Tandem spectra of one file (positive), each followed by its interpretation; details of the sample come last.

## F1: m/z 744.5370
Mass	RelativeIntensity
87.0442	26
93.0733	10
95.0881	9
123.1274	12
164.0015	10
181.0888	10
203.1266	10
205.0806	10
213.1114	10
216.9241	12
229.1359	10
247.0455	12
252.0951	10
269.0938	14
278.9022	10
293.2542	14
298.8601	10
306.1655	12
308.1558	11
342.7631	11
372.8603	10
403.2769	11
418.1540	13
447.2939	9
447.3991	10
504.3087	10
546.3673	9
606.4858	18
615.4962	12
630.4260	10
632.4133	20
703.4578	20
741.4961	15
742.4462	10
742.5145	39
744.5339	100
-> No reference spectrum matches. No confident formula. Neutral losses: C5H7NO3 to 615.4962. Fragments with one fitting formula: 87.0442 C4H7O2+. tR 11.2 min.

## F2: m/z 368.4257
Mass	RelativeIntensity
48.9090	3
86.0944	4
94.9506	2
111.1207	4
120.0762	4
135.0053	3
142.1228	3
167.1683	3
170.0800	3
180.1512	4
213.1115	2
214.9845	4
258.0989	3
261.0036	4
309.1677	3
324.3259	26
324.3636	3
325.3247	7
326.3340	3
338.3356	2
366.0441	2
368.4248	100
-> Best ion formula, uncertain: C25H54N+. A better scan would help confirm this. tR 11.6 min.

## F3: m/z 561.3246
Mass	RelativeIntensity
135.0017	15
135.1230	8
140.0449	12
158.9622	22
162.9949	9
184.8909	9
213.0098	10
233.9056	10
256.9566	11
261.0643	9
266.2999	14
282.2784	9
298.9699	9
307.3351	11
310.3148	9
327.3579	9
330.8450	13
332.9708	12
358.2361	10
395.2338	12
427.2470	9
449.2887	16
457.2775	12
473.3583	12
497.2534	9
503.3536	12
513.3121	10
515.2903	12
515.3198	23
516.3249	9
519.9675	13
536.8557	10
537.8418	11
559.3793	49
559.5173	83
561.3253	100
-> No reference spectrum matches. No confident formula. Neutral losses: CH2O2 to 515.3198. Fragments with one fitting formula: 140.0449 C5H6N3O2+. tR 11.8 min.

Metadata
Organism or sample type: Mus musculus
MS platform: maXis
Preparation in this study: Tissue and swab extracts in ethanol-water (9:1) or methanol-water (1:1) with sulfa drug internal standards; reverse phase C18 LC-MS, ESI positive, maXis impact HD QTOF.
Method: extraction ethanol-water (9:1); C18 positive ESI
Extract: ethanol-water (9:1)
Health: healthy
Genotype: specific pathogen free
Sex: female
Study: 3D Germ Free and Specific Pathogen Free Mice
